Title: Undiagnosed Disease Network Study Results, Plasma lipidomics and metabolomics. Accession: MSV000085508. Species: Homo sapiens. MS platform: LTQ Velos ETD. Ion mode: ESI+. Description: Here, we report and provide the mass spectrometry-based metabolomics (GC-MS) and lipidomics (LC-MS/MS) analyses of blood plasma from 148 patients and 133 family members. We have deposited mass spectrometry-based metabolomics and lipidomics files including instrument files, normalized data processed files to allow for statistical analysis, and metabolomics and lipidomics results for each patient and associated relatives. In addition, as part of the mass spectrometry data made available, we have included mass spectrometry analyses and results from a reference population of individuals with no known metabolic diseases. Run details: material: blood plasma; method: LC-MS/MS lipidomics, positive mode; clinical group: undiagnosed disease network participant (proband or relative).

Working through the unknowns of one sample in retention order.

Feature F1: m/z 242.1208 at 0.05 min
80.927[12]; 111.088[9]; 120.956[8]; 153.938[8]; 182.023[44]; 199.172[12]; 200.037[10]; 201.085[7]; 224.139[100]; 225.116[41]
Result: Ion formula probably C12H20NO2S+. This scan alone may not settle the call. Much of the strong signal is not assigned to this ion.

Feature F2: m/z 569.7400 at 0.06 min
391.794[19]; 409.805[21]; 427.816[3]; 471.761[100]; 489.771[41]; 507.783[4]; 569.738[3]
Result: Likely inorganic or metal-containing ion.

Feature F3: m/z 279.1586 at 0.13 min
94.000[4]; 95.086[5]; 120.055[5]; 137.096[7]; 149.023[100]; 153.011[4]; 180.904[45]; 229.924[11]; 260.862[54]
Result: Ion C16H23O4+, likely [M+H]+ of C16H22O4; structure open.

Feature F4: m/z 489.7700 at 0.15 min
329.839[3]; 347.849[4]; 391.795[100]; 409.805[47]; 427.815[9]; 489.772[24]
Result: Likely inorganic or metal-containing ion.

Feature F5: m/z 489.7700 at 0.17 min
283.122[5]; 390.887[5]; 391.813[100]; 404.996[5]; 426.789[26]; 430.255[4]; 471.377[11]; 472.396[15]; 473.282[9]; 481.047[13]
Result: Likely inorganic or metal-containing ion. This scan alone may not settle the call.

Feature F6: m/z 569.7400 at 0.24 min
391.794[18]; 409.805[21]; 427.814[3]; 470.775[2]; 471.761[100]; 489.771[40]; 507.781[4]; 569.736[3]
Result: Likely inorganic or metal-containing ion.

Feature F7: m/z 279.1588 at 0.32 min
109.101[6] = C8H13+; 149.023[100] = C8H5O3+; 180.904[34]; 180.933[6]; 191.108[5]; 201.048[5]; 229.923[13]; 239.924[7]; 260.861[45]; 261.221[7]
Result: Ion C16H23O4+, likely [M+H]+ of C16H22O4; structure open. Class: Benzene and substituted derivatives. This scan alone may not settle the call.
Possible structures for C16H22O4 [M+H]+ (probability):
29% Dibutyl phthalate, CCCCOC(=O)c1ccccc1C(=O)OCCCC
9% Diisobutyl phthalate, CC(C)COC(=O)c1ccccc1C(=O)OCC(C)C
6% MEHP, CCCCC(CC)COC(=O)c1ccccc1C(=O)O
4% Octyl hydrogen phthalate, CCCCCCCCOC(=O)c1ccccc1C(=O)O
52% not listed

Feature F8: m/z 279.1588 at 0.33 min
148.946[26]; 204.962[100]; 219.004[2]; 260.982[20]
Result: Ion formula C16H23O4+; adduct and structure open. This scan alone may not settle the call. Much of the strong signal is not assigned to this ion.
